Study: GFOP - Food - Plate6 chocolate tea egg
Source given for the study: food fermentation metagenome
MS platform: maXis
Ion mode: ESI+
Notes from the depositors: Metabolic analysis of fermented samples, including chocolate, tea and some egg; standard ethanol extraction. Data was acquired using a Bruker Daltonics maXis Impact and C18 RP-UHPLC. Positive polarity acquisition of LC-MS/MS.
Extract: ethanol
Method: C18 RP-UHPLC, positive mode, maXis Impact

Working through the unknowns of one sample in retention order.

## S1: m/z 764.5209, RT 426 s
(623.5034 | 100) "C41H67O4+",(625.5184 | 56) "C41H69O4+",
(624.5071 | 52),(621.4834 | 28),
(626.5193 | 26),(164.0070 | 24),
(762.5040 | 19),(184.0729 | 16),
(339.2887 | 15) "C21H39O3+",(719.4621 | 14) "C41H68O8P+ loss of C2H7N",
(599.5027 | 12) "C39H67O4+",(622.4876 | 11),
(313.2744 | 10) "C19H37O3+",(354.2782 | 7) "C24H36NO+",
(120.9653 | 7),(720.4636 | 6),
(145.1023 | 6),(95.0843 | 6) "C7H11+",
(600.5052 | 5),(627.5289 | 5),
(119.0856 | 5) "C9H11+",(330.2809 | 5)
Result: Tentative composition C43H75NO8P+.

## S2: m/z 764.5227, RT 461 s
(625.5181 | 100) "C41H69O4+",(623.5042 | 90) "C41H67O4+",
(624.5061 | 43),(626.5236 | 32),
(621.4855 | 28),(184.0727 | 26),
(339.2900 | 23) "C21H39O3+",(762.5034 | 19),
(164.0074 | 15),(622.4877 | 13),
(719.4638 | 12) "C41H68O8P+ loss of C2H7N",(599.5042 | 9),
(313.2742 | 9) "C19H37O3+",(120.9647 | 8),
(627.5247 | 8),(239.2367 | 7) "C16H31O+",
(203.1801 | 7),(330.2763 | 7),
(720.4656 | 5),(340.2938 | 5),
(600.5098 | 4),(95.0834 | 4)
Result: Tentative composition C43H75NO8P+. The call may need more than this one scan.

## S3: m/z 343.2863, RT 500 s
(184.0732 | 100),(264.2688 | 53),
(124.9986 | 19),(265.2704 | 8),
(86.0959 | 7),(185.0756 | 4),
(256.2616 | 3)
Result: Ranked ion formulas (unconfirmed): C21H35N4+ 0.12. Small ions: 86.0959 C5H12N+.

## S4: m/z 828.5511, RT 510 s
(184.0727 | 100),(828.5538 | 52) "precursor",
(645.4844 | 42),(769.4759 | 28) "C43H71NaO8P+ loss of C3H9N",
(146.9814 | 26) "C2H5NaO4P+",(646.4865 | 17),
(770.4805 | 13),(623.5048 | 8),
(771.4854 | 7),(185.0769 | 6),
(86.0945 | 5),(647.4913 | 5),
(826.5897 | 5),(624.5041 | 4),
(337.2689 | 3),(643.5294 | 3),
(767.4588 | 2),(489.2424 | 2),
(625.5135 | 2),(439.2268 | 2)
Result: Tentative composition C46H80NNaO8P+. Likely class: Glycerophospholipids.

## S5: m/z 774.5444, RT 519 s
(184.0730 | 100),(385.2744 | 21) "C25H37O3+",
(146.9808 | 11),(595.4707 | 11),
(719.4609 | 10),(386.2783 | 7),
(573.4868 | 5) "C37H65O4+",(390.2777 | 4),
(596.4723 | 3),(720.4659 | 2),
(633.5222 | 2),(86.0960 | 2),
(124.9980 | 2)
Result: Tentative composition C45H77NO7P+. Another ion of the same compound would help confirm this.

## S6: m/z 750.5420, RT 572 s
(184.0732 | 100),(609.5245 | 87) "C41H69O3+",
(146.9807 | 59),(695.4617 | 47),
(571.4694 | 45) "C37H63O4+",(610.5281 | 36),
(387.2874 | 31) "C25H39O3+",(549.4884 | 27),
(696.4684 | 13),(572.4735 | 11),
(388.2932 | 11),(385.2743 | 9) "C25H37O3+",
(354.2805 | 8),(550.4943 | 7),
(611.5319 | 7),(364.2612 | 6),
(361.2724 | 5) "C23H37O3+",(85.1010 | 5) "C6H13+",
(164.9925 | 4),(86.0984 | 4),
(386.2716 | 3),(279.2678 | 3)
Result: Ion formula C43H77NO7P+; adduct and structure open. Likely class: Glycerophospholipids. A better scan would help confirm this.

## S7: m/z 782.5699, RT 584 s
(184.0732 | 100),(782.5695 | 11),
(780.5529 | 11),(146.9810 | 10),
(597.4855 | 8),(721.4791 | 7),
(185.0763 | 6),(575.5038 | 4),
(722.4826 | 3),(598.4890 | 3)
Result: Tentative composition C44H81NO8P+. Likely class: Glycerophospholipids.

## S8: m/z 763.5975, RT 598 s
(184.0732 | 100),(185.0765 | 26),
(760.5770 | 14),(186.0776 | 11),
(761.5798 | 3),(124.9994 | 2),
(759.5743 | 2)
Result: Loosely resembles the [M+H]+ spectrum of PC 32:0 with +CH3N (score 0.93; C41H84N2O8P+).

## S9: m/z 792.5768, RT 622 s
(184.0731 | 100),(651.5348 | 22) "C39H74NO4P+•",
(652.5390 | 11),(185.0758 | 6),
(649.5183 | 5),(790.5379 | 5),
(164.0081 | 4),(653.5449 | 4),
(627.5357 | 3),(747.4945 | 3),
(650.5188 | 2),(341.3051 | 2)
Result: Tentative composition C42H83NO10P+.

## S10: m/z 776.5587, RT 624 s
(385.2741 | 100) "C25H37O3+",(184.0728 | 72),
(146.9810 | 35),(597.4870 | 35) "C39H65O4+",
(721.4794 | 34),(386.2773 | 31),
(392.2932 | 19),(575.5042 | 15),
(307.3004 | 12),(598.4887 | 11),
(722.4837 | 10),(635.5397 | 10) "C43H71O3+",
(637.5533 | 7) "C43H73O3+",(387.2840 | 7),
(294.3171 | 6),(576.5082 | 6),
(636.5428 | 6),(185.0764 | 6),
(393.2953 | 4),(164.9918 | 4),
(198.0872 | 3),(86.0964 | 3)
Result: Tentative composition C45H79NO7P+.

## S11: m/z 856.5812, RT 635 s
(856.5839 | 100) "precursor",(673.5172 | 78),
(797.5108 | 77) "C45H75NaO8P+ loss of C3H9N",(798.5131 | 43) "C45H76NaO8P+•",
(146.9814 | 38) "C2H5NaO4P+",(674.5195 | 37),
(651.5353 | 18),(184.0723 | 18),
(799.5149 | 10),(675.5240 | 10),
(652.5377 | 8),(86.0958 | 7) "C5H12N+",
(164.9921 | 5) "C2H7NaO5P+",(513.2404 | 3),
(469.2686 | 2),(800.5204 | 2),
(673.4050 | 2),(653.5441 | 2)
Result: A weak lead: PC 40:6, C48H84NO8P, [M+Na]+.

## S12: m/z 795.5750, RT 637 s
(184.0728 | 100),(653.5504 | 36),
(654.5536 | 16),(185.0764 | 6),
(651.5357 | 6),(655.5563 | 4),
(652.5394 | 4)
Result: Tentative composition C45H81NO8P+. Likely class: Glycerophospholipids. What was isolated is the M+1 isotope of that ion.

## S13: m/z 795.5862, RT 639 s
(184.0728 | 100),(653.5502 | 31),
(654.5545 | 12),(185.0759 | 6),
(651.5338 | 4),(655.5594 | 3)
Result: Probably PC 33:1;O2, C41H80NO10P, as [M+NH4]+.

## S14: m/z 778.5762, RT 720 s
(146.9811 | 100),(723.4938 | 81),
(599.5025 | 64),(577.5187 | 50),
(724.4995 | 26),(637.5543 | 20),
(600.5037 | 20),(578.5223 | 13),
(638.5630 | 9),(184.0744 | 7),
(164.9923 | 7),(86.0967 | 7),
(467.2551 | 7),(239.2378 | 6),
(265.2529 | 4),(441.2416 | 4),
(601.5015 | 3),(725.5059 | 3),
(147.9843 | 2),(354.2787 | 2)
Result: Tentative composition C45H81NO7P+. The call may need more than this one scan.

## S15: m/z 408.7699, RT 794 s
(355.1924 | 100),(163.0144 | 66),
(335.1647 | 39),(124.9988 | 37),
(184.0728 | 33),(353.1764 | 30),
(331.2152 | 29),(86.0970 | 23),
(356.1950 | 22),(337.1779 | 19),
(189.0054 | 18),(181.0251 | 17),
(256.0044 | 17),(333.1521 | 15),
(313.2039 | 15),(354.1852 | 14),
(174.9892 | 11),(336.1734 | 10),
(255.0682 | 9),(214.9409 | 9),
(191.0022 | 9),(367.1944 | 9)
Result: Small ions: 86.0970 C5H12N+.
